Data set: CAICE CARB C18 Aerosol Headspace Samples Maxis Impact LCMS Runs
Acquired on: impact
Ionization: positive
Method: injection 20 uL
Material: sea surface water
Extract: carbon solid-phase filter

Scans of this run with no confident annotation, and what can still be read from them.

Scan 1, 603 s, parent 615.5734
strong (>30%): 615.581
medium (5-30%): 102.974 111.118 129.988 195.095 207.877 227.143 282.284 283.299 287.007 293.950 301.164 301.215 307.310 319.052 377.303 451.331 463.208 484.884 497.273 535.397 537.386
Best ion formula, uncertain: C38H76N2NaO2+. This ion alone may not settle the call.

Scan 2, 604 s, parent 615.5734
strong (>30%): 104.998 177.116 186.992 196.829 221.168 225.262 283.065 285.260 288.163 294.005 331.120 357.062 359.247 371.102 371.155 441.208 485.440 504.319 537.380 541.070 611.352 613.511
Best ion formula, uncertain: C38H76N2NaO2+. This ion alone may not settle the call.

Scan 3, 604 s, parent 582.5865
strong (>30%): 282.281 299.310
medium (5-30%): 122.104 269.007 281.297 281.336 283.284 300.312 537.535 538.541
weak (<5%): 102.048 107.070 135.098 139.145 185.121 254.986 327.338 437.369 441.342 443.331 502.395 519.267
Tentatively N-[2-(hexadecanoylamino)ethyl]octadecanamide, CCCCCCCCCCCCCCCCCC(=O)NCCNC(=O)CCCCCCCCCCCCCCC or a related isomer (C36H72N2O2, [M+NH4]+). Estimated probability 0.67.
Peaks:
  537.535 C34H69N2O2+ loss of C2H7N
  282.281 C18H36NO+
  281.297 C18H37N2+
Structure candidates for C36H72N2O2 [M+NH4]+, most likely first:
  N-[2-(hexadecanoylamino)ethyl]octadecanamide, CCCCCCCCCCCCCCCCCC(=O)NCCNC(=O)CCCCCCCCCCCCCCC 0.67
  not listed 0.33

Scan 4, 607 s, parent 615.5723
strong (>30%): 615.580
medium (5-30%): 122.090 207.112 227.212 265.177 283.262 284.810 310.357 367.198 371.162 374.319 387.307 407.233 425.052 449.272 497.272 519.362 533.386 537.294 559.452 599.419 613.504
The ion is C38H76N2NaO2+. This ion alone may not settle the call.

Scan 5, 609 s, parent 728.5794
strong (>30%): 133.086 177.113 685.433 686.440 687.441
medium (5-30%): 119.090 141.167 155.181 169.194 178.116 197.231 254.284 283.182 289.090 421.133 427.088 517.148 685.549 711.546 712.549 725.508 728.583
Fragments with one fitting formula: 169.194 C12H25+, 155.181 C11H23+.

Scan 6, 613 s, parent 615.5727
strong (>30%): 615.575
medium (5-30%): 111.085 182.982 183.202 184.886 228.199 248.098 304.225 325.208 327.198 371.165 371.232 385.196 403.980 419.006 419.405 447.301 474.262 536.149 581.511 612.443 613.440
Best ion formula, uncertain: C38H76N2NaO2+. This ion alone may not settle the call. Some main peaks are unassigned, so the spectrum may be mixed.

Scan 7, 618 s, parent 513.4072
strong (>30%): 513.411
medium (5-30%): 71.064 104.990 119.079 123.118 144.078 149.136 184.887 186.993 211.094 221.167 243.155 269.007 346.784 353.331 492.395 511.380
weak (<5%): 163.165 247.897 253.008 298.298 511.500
Fragments with one fitting formula: 123.118 C9H15+.

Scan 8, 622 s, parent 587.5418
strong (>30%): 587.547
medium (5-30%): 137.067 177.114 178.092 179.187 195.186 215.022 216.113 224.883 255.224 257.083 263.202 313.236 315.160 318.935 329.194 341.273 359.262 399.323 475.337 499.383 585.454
The ion is C36H72N2NaO2+. This ion alone may not settle the call.

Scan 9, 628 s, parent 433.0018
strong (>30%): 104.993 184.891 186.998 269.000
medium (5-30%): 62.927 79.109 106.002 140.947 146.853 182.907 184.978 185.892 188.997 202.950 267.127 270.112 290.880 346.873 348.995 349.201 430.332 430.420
Probably not a sample metabolite as such: salt cluster ion, C10H15O10Na6+. This scan alone may not settle the call. Estimated probability 0.84.

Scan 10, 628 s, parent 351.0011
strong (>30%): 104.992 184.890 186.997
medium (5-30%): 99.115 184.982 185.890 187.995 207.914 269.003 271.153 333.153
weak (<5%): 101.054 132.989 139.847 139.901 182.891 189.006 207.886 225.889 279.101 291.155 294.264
Probably not a sample metabolite as such: salt cluster ion, C8H12O8Na5+. This scan alone may not settle the call. Estimated probability 0.94.

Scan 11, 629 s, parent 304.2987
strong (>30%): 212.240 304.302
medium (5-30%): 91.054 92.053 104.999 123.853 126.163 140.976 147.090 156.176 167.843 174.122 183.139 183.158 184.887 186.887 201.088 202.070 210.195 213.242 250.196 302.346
Best ion formula, uncertain: C21H38N+. Estimated probability 0.87.
Peaks:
  304.302 C21H38N+ precursor
  212.240 C14H30N+ loss of C7H8
  156.176 C10H22N+
  91.054 C7H7+

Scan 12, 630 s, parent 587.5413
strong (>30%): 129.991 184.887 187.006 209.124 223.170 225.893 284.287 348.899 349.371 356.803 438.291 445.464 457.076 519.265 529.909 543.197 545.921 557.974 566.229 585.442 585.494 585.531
Best ion formula, uncertain: C36H72N2NaO2+. This ion alone may not settle the call.

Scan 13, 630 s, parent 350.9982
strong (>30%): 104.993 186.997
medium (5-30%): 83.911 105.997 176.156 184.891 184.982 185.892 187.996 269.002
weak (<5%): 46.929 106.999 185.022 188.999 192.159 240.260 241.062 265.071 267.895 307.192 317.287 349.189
Probably not a sample metabolite as such: salt cluster ion, C8H12O8Na5+. This scan alone may not settle the call. Estimated probability 0.91.

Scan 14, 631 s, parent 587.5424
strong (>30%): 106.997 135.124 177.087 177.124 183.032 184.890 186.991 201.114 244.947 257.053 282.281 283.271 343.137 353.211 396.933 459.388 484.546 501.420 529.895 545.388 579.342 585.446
Best ion formula, uncertain: C36H72N2NaO2+. This ion alone may not settle the call.

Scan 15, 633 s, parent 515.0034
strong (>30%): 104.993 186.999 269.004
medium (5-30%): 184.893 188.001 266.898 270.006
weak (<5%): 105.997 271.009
Formula candidates: C18H15N2O12S2+ (84% of fragment height).

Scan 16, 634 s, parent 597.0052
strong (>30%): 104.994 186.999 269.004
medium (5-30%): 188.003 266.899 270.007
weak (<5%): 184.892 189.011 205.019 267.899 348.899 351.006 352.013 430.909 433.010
Probably not a sample metabolite as such: salt cluster ion, C14H21O14Na8+. This scan alone may not settle the call. Estimated probability 0.91.

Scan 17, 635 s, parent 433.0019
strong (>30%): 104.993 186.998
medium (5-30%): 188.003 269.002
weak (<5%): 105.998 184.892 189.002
Probably not a sample metabolite as such: salt cluster ion, C10H15O10Na6+. Estimated probability 0.68.

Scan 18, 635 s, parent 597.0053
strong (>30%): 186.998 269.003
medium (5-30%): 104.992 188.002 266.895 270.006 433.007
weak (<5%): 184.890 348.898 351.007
Probably not a sample metabolite as such: salt cluster ion, C14H21O14Na8+. This scan alone may not settle the call. Estimated probability 0.91.

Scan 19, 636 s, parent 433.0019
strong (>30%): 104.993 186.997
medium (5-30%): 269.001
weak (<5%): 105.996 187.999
Probably not a sample metabolite as such: salt cluster ion, C10H15O10Na6+. Estimated probability 0.87.

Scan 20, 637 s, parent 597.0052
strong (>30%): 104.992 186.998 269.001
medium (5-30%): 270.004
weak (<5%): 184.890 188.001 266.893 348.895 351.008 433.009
Probably not a sample metabolite as such: salt cluster ion, C14H21O14Na8+. This scan alone may not settle the call. Estimated probability 0.90.

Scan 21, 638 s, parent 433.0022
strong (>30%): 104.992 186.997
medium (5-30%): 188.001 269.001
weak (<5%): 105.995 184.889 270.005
Probably not a sample metabolite as such: salt cluster ion, C10H15O10Na6+. Estimated probability 0.68.

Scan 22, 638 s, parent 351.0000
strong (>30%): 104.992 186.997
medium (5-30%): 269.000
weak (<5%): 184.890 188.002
Probably not a sample metabolite as such: salt cluster ion, C8H12O8Na5+. Estimated probability 0.97.
